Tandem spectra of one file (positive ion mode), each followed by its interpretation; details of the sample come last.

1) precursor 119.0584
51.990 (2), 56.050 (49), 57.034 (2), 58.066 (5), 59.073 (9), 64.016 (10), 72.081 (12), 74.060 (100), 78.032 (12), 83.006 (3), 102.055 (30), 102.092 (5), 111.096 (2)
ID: By mass alone: 102.055 C4H8NO2+, 74.060 C3H8NO+, 56.050 C3H6N+. Retention 28 s.

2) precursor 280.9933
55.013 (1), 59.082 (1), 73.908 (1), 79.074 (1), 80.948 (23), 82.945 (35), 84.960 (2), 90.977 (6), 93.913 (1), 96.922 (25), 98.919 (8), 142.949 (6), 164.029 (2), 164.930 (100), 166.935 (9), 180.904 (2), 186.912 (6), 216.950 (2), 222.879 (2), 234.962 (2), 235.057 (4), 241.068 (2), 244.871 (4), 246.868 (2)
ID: Reads as inorganic or metal-containing ion. Estimated probability 0.80. Retention 26 s.

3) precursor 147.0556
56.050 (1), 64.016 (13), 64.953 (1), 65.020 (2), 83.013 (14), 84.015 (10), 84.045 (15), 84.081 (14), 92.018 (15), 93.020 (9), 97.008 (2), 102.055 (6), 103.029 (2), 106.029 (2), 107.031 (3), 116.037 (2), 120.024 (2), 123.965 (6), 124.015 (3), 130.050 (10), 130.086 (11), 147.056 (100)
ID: By mass alone: 84.081 C5H10N+. Retention 179 s.

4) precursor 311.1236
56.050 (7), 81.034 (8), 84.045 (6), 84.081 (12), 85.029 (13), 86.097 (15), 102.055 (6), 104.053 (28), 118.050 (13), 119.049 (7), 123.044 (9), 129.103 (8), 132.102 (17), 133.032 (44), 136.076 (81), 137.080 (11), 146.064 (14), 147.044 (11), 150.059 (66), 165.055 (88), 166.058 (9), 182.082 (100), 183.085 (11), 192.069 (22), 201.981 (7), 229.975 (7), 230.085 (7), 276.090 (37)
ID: Precursor loses C5H7NO3 to 182.082. Tentative composition C12H20N2NaO6+. This spectrum alone may not be enough to confirm it. Estimated probability 0.67. Retention 43 s.
Ranked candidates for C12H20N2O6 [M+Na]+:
  0.12 CC(=O)NC(CCC(=O)NC(C(=O)O)C(C)C)C(=O)O (in silico)
  0.05 CCCC(NC(=O)CCC(NC(C)=O)C(=O)O)C(=O)O
  0.83 something else

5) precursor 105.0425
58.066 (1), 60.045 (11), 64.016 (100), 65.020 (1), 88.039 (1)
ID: Tentative composition C4H6N2Na+. Estimated probability 0.81. Retention 47 s.

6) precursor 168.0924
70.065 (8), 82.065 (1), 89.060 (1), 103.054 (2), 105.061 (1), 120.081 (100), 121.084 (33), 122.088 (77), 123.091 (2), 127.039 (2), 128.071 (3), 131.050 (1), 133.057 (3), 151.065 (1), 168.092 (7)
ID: Precursor loses CH2O2 to 122.088. Tentative composition C9H12NO2+. The selected precursor is its M+2 isotope peak. Retention 66 s.

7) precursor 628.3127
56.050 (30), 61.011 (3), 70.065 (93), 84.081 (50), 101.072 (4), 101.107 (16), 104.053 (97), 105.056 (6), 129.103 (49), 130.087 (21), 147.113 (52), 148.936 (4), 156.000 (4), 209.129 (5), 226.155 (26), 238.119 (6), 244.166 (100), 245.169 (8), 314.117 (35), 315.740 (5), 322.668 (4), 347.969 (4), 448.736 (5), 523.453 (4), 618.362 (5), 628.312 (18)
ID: Fragment formulas: 244.166 C11H22N3O3+, 147.113 C6H15N2O2+, 129.103 C6H13N2O+, 104.053 C4H10NS+, 84.081 C5H10N+, 70.065 C4H8N+. Ion C27H46N7O8S+, likely [M+H]+ of C27H45N7O8S; structure open. Class: Polypeptides. Estimated probability 0.90. Retention 157 s.
Ranked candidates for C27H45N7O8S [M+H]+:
  0.14 CSCCC(NC(=O)C(C)NC(=O)C1CCC(=O)N1)C(=O)NC(C)C(=O)N1CCCC1C(=O)NC(CCCCN)C(=O)O (in silico)
  0.86 something else

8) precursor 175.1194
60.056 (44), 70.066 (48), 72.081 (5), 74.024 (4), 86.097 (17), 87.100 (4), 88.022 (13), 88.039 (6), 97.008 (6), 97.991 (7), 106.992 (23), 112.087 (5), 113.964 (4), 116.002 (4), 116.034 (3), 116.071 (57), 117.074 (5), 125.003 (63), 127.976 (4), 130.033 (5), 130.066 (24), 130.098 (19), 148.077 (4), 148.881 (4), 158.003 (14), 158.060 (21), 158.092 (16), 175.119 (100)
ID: Precursor loses NH3 to 158.092, CH3NO to 130.098. C6H14N4O2, seen as [M+H]+; assigned to Arginine, NC(N)=NCCCC(N)C(=O)O. Class: Carboxylic acids and derivatives. Estimated probability 0.90. Retention 96 s.
Ranked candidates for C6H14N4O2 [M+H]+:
  0.90 Arginine, NC(N)=NCCCC(N)C(=O)O
  0.10 something else

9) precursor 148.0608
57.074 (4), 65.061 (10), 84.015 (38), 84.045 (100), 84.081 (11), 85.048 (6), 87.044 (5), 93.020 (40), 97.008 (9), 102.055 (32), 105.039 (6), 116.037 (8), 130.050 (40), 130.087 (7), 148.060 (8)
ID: Precursor loses H2O to 130.050, CH2O2 to 102.055, CH2O2 + H2O to 84.045. Tentatively glutamic acid, NC(CCC(=O)O)C(=O)O (C5H9NO4, [M+H]+). Class: Carboxylic acids and derivatives. Estimated probability 0.63. Retention 109 s.
Ranked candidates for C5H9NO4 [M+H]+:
  0.63 glutamic acid, NC(CCC(=O)O)C(=O)O
  0.04 4,5-dihydroxypyrrolidine-2-carboxylic acid, O=C(O)C1CC(O)C(O)N1
  0.33 something else

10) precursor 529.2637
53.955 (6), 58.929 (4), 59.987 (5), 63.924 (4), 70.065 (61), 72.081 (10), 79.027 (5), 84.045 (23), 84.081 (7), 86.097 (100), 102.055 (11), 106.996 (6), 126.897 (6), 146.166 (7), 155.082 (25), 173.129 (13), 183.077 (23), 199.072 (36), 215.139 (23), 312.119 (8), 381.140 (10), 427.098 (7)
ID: By mass alone: 86.097 C5H12N+, 84.045 C4H6NO+, 70.065 C4H8N+. Retention 182 s.

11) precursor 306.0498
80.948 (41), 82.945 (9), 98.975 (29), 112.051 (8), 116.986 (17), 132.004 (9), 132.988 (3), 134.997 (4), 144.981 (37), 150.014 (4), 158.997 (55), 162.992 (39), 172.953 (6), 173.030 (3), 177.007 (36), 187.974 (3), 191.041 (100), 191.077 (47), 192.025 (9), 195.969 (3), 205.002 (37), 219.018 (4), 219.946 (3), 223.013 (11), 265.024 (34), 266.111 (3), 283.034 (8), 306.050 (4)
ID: Precursor loses C5H7NO3 to 177.007. By mass alone: 112.051 C4H6N3O+. Retention 30 s.

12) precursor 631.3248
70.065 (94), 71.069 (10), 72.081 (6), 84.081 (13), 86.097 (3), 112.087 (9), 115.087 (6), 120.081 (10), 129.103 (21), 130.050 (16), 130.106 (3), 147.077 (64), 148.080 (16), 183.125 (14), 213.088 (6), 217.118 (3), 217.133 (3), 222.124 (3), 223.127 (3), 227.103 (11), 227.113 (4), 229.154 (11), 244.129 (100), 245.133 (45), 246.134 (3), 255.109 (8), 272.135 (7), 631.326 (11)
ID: Ion formula C26H47N8O8S+; adduct and structure open. This scan alone may not settle the call. Estimated probability 0.94. Retention 196 s.

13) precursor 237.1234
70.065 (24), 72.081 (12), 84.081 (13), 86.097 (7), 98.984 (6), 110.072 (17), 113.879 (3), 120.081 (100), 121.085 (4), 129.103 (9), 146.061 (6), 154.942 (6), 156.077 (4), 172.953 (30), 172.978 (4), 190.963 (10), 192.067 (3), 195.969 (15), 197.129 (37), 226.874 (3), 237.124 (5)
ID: Assigned ions: 120.081 C8H10N+, 84.081 C5H10N+, 72.081 C4H10N+, 70.065 C4H8N+. Ion C12H17N2O3+, likely [M+H]+ of C12H16N2O3; structure open. Estimated probability 0.88. Retention 82 s.

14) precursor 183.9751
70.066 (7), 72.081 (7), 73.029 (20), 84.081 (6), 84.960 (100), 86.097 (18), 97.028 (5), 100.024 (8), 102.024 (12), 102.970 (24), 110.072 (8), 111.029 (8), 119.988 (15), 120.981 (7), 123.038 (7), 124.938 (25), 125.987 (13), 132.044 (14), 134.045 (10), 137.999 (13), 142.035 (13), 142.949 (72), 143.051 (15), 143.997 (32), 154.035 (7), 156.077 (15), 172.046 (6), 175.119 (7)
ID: No confident match or formula. Retention 35 s.

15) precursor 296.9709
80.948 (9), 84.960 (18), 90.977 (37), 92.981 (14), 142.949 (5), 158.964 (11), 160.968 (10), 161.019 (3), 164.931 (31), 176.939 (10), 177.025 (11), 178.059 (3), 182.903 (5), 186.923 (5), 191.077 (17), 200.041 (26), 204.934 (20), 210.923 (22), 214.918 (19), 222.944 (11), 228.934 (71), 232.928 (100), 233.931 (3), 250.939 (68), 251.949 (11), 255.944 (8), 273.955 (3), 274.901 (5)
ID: Reads as inorganic or metal-containing ion. Estimated probability 0.65. Retention 26 s.

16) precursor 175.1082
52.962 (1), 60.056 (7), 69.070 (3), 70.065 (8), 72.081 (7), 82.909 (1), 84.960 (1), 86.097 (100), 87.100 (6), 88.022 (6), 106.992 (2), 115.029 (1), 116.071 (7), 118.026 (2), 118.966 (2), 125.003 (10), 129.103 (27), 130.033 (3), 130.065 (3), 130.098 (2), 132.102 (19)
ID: Precursor loses HNCO to 132.102, CH2O2 to 129.103. [M+H]+ of C7H14N2O3; a weak lead is 2-(carbamoylamino)-3-methylpentanoic acid, CCC(C)C(NC(N)=O)C(=O)O or something close to it. Class: Carboxylic acids and derivatives. Estimated probability 0.50. Retention 178 s.
Ranked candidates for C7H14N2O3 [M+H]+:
  0.40 2-(carbamoylamino)-3-methylpentanoic acid, CCC(C)C(NC(N)=O)C(=O)O
  0.04 CC(C)CC(NC(N)=O)C(=O)O
  0.56 something else

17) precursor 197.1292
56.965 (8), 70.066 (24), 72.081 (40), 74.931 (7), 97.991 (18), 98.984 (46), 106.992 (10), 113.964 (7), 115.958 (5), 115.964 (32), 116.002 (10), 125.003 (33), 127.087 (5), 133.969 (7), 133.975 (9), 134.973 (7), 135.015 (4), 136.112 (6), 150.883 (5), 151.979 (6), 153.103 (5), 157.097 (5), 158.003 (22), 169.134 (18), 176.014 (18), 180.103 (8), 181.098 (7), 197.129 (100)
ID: Precursor loses NH3 to 180.103, CO to 169.134. Tentative composition C10H17N2O2+. Another ion of the same compound would help confirm this. Retention 71 s.

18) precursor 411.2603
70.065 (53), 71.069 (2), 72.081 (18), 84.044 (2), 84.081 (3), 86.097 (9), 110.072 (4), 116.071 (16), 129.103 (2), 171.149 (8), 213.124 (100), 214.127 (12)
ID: Likely CC(C)C(N)C(=O)NC(C(=O)N1CCCC1C(=O)N1CCCC1C(=O)O)C(C)C or a close isomer (C20H34N4O5, [M+H]+). Class: Polypeptides. Estimated probability 0.75. Retention 182 s.
Ranked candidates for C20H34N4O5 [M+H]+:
  0.75 CC(C)C(N)C(=O)NC(C(=O)N1CCCC1C(=O)N1CCCC1C(=O)O)C(C)C
  0.25 something else

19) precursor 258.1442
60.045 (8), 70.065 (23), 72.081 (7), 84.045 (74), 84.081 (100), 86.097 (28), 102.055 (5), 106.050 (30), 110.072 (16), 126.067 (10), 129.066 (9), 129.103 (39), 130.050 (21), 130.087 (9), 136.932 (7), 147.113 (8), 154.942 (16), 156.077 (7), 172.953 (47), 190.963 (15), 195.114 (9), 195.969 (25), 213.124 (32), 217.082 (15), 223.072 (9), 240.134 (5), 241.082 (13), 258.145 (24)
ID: Precursor loses CH3NO to 213.124, C5H7NO3 to 129.103. Tentative composition C11H20N3O4+. Class: Carboxylic acids and derivatives. Estimated probability 0.76. Retention 36 s.

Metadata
Species: Staphylococcus aureus
Instrument: Q Exactive
Preparation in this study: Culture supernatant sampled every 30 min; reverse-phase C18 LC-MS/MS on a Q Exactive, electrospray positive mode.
Sample: method: C18 reverse phase, positive ESI, Q Exactive; strain: USA300; medium: RPMI + 10% LB; material: culture supernatant; time: 120 min
Dataset: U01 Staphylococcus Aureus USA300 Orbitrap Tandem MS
